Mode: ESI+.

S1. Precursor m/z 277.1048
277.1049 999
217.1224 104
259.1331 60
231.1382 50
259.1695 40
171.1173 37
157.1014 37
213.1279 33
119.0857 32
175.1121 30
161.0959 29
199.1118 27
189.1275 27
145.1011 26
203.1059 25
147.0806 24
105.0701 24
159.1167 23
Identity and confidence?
Peaks explained: 203.1059 C13H15O2+, 175.1121 C12H15O+, 161.0959 C11H13O+, 157.1014 C12H13+, 145.1011 C11H13+, 119.0857 C9H11+. Tentative composition C13H18NaO5+. Estimated probability 0.75. Retention 7.7 min.

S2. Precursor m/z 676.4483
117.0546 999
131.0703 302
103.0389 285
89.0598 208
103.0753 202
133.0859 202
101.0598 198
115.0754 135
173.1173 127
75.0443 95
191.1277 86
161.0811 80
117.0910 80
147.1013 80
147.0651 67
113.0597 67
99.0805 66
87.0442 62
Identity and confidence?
Low-mass fragments fit 131.0703 C6H11O3+, 117.0546 C5H9O3+, 103.0753 C5H11O2+, 103.0389 C4H7O3+, 89.0598 C4H9O2+. Candidate ion formulas, none certain: C31H66NO14+ (score 0.33, explains 100%). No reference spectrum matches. Retention 7.5 min.

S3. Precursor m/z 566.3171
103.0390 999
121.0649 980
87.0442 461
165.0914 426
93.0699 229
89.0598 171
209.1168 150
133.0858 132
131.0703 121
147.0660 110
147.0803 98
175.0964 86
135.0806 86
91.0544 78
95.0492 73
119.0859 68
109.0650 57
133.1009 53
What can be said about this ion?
Fragments: 165.0914 C10H13O2+, 121.0649 C8H9O+, 103.0390 C4H7O3+, 87.0442 C4H7O2+. [M+NH4]+ of C26H44O12; best candidate, uncertain: O=C(O)COCCOCCOCCOCCOCCOCCOCCOCCOCCOc1ccccc1. Estimated probability 0.55. Retention 7.2 min.
Structure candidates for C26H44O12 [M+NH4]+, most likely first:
  O=C(O)COCCOCCOCCOCCOCCOCCOCCOCCOCCOc1ccccc1 (0.55)
  other (0.45)

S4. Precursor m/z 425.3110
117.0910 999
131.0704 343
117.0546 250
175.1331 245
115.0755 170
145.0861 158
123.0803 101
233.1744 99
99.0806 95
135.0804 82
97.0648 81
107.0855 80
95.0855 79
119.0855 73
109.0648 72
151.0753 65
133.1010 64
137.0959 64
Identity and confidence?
Fragment formulas: 131.0704 C6H11O3+, 117.0910 C6H13O2+, 117.0546 C5H9O3+. [M+H]+ of C21H44O8; probably PPG (7), CC(O)COC(C)COC(C)COC(C)COC(C)COC(C)COC(C)CO or a near isomer. Class: Organooxygen compounds. Estimated probability 0.78. Retention 7.1 min.
Structure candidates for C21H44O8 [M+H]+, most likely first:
  PPG (7), CC(O)COC(C)COC(C)COC(C)COC(C)COC(C)COC(C)CO (0.28)
  CC(O)COCC(C)OCC(C)OCC(C)OCC(C)OCC(C)OCC(C)O (0.05)
  OCCCOCCCOCCCOCCCOCCCOCCCOCCCO (0.04)
  other (0.63)

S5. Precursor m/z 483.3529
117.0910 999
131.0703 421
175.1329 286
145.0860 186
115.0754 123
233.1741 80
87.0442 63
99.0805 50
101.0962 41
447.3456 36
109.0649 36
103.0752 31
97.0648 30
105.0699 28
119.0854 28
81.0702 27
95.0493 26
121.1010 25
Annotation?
[M+H]+ of C24H50O9; best candidate, uncertain: PPG (8), CC(O)COC(C)COC(C)COC(C)COC(C)COC(C)COC(C)COC(C)CO. Class: Organooxygen compounds. Estimated probability 0.59. Retention 7.8 min.
Structure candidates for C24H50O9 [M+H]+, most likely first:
  PPG (8), CC(O)COC(C)COC(C)COC(C)COC(C)COC(C)COC(C)COC(C)CO (0.59)
  CC(O)COC(C)COC(C)COC(C)COCC(C)OCC(C)OCC(C)OCC(C)O (0.06)
  OCCCOCCCOCCCOCCCOCCCOCCCOCCCOCCCO (0.06)
  other (0.29)

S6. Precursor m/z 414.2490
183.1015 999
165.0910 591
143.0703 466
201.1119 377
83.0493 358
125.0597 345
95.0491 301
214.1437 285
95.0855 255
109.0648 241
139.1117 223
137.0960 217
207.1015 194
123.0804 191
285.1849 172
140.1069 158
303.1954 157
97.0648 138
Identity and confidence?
Main product ions: 183.1015 C10H15O3+, 165.0910 C10H13O2+. Likely formula C21H35NO7 ([M+H]+, ion C21H36NO7+). Estimated probability 0.90. Retention 6.9 min.

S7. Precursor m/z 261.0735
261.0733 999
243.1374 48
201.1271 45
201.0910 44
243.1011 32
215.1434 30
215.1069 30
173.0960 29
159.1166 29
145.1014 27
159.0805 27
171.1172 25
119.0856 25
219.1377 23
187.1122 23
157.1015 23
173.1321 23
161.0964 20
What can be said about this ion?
Likely formula C12H14O5 ([M+Na]+, ion C12H14NaO5+). Retention 7.6 min.

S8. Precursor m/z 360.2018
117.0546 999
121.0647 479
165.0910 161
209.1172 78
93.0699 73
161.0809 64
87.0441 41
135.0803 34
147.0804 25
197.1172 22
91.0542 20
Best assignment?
[M+NH4]+ of C17H26O7, probably COC(=O)COCCOCCOCCOCCOc1ccccc1. Class: Phenol ethers. Estimated probability 0.72. Retention 7.8 min.
Structure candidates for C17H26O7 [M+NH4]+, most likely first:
  COC(=O)COCCOCCOCCOCCOc1ccccc1 (0.72)
  other (0.28)

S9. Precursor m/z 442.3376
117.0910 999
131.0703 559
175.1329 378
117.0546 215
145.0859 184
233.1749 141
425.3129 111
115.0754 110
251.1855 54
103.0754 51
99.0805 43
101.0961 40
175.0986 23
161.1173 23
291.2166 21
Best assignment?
Fragments: 175.1329 C9H19O3+, 131.0703 C6H11O3+, 117.0910 C6H13O2+, 117.0546 C5H9O3+. Tentatively PPG (7), CC(O)COC(C)COC(C)COC(C)COC(C)COC(C)COC(C)CO or a related isomer (C21H44O8, [M+NH4]+). Class: Organooxygen compounds. Estimated probability 0.67. Retention 7.1 min.
Structure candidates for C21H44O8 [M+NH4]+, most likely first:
  PPG (7), CC(O)COC(C)COC(C)COC(C)COC(C)COC(C)COC(C)CO (0.41)
  OCCCOCCCOCCCOCCCOCCCOCCCOCCCO (0.16)
  other (0.43)

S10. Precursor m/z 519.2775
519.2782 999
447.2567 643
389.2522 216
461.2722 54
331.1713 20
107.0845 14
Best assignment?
Peaks explained: 461.2722 C21H42NaO9+, 447.2567 C20H40NaO9+. Tentative composition C23H44NaO11+. Estimated probability 0.79. Retention 7.5 min.

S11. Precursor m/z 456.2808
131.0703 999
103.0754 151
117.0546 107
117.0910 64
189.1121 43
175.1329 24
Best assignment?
Main product ions: 131.0703 C6H11O3+, 103.0754 C5H11O2+. Likely formula C20H38O10 ([M+NH4]+, ion C20H42NO10+). Estimated probability 0.74. Retention 7.2 min.

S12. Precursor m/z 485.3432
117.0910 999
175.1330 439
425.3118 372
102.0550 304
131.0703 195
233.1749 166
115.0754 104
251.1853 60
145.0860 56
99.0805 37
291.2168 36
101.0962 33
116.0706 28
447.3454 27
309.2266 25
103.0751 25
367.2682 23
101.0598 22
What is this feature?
Assigned ions: 425.3118 C21H45O8+, 233.1749 C12H25O4+, 175.1330 C9H19O3+, 131.0703 C6H11O3+, 117.0910 C6H13O2+, 102.0550 C4H8NO2+. Tentative composition C22H49N2O9+. Estimated probability 0.53. Retention 7.2 min.

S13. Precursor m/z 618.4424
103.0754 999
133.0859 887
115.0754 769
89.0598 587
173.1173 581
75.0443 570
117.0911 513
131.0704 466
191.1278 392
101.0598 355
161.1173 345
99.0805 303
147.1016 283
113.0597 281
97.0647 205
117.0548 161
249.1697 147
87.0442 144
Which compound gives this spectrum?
Fragments: 133.0859 C6H13O3+, 103.0754 C5H11O2+. Likely formula C29H60O12 ([M+NH4]+, ion C29H64NO12+). Class: Organooxygen compounds. Estimated probability 0.80. Retention 7.2 min.

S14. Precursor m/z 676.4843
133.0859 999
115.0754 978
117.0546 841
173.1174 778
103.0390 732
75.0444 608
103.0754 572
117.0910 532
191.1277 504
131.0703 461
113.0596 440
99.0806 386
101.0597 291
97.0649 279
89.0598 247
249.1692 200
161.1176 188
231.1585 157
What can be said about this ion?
Likely formula C32H66O13 ([M+NH4]+, ion C32H70NO13+). Estimated probability 0.86. Retention 7.6 min.

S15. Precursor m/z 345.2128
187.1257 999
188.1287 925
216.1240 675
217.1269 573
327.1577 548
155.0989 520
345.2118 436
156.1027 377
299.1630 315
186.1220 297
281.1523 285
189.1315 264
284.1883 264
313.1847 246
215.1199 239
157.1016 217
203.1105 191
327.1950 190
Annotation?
No formula scored well. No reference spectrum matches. Retention 7.0 min.

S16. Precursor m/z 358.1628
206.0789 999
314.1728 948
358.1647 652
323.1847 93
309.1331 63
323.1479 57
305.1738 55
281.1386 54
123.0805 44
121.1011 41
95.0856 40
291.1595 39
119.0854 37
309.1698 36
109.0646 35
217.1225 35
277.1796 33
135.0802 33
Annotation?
Losses from the precursor: CO2 to 314.1728. Likely formula C18H25NO5 ([M+Na]+, ion C18H25NNaO5+). Estimated probability 0.87. Retention 7.5 min.

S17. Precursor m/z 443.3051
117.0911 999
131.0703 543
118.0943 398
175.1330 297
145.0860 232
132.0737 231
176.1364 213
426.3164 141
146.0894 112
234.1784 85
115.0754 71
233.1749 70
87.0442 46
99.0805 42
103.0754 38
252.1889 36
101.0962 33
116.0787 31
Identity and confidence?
Low-mass fragments fit 145.0860 C7H13O3+, 131.0703 C6H11O3+, 117.0911 C6H13O2+, 115.0754 C6H11O2+. No formula scored well. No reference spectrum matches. Retention 7.0 min.

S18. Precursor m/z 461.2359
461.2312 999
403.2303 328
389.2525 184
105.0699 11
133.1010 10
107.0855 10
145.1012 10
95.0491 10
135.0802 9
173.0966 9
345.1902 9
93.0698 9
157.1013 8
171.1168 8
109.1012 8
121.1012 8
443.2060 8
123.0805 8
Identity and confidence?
Candidate ion formulas, none certain: C26H37O5S+ (score 0.37, explains 90%). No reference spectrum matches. Retention 7.4 min.

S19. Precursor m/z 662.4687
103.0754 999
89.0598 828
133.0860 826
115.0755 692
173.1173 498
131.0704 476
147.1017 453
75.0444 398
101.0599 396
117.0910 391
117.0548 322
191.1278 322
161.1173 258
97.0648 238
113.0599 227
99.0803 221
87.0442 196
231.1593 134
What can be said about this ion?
Likely formula C31H64O13 ([M+NH4]+, ion C31H68NO13+). Estimated probability 0.80. Retention 7.3 min.

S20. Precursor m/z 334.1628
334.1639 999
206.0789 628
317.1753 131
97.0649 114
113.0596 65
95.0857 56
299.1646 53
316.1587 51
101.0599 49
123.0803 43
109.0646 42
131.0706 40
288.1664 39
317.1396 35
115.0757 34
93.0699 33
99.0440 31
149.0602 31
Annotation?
Tentative composition C16H25NNaO5+. This ion alone may not settle the call. Estimated probability 0.87. Retention 7.1 min.

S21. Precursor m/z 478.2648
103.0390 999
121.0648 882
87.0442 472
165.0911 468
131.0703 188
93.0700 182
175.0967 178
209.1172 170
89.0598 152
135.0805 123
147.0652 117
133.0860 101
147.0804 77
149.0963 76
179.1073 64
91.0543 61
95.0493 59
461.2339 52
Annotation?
[M+NH4]+ of C22H36O10; best candidate, uncertain: O=C(O)COCCOCCOCCOCCOCCOCCOCCOc1ccccc1. Estimated probability 0.53. Retention 7.0 min.
Structure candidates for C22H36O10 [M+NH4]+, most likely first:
  O=C(O)COCCOCCOCCOCCOCCOCCOCCOc1ccccc1 (0.53)
  other (0.47)

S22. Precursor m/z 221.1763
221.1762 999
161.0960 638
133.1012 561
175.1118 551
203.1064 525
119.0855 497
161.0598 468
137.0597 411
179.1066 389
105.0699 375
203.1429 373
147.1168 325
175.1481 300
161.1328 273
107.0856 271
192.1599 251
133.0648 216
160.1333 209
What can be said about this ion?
Low-mass fragments fit 161.1328 C12H17+, 147.1168 C11H15+. No formula scored well. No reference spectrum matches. Retention 7.1 min.

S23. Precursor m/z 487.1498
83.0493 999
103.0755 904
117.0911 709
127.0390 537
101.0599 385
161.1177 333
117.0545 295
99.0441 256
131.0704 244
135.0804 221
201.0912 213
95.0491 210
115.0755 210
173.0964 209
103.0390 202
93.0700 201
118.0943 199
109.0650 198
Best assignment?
Peaks explained: 103.0755 C5H11O2+, 83.0493 C5H7O+. [M+Na]+ of C24H29ClO7; best candidate, uncertain: Bexagliflozin, OCC1OC(c2ccc(Cl)c(Cc3ccc(OCCOC4CC4)cc3)c2)C(O)C(O)C1O. Class: Benzene and substituted derivatives. Estimated probability 0.57. Retention 6.9 min.
Structure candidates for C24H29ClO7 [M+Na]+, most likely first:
  Bexagliflozin, OCC1OC(c2ccc(Cl)c(Cc3ccc(OCCOC4CC4)cc3)c2)C(O)C(O)C1O (0.57)
  other (0.43)

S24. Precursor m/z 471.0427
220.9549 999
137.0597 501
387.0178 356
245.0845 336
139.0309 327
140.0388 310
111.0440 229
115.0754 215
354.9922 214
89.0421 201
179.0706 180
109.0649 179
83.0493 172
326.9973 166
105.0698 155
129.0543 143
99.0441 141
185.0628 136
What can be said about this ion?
Low-mass fragments fit 115.0754 C6H11O2+, 111.0440 C6H7O2+, 109.0649 C7H9O+, 105.0698 C8H9+, 83.0493 C5H7O+. No formula scored well. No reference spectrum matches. Retention 7.0 min.

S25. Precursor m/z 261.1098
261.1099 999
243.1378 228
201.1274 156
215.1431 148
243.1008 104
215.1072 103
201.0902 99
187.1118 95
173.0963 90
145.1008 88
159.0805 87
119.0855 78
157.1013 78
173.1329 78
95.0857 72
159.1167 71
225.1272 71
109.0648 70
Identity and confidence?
Fragment formulas: 201.0902 C13H13O2+, 187.1118 C13H15O+. Likely formula C13H18O4 ([M+Na]+, ion C13H18NaO4+). Estimated probability 0.89. Retention 7.4 min.

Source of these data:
Source given for the study: environmental samples
Mass spectrometer: Q Exactive
Material: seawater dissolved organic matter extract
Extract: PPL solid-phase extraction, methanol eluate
Setting: dark incubation experiment
Data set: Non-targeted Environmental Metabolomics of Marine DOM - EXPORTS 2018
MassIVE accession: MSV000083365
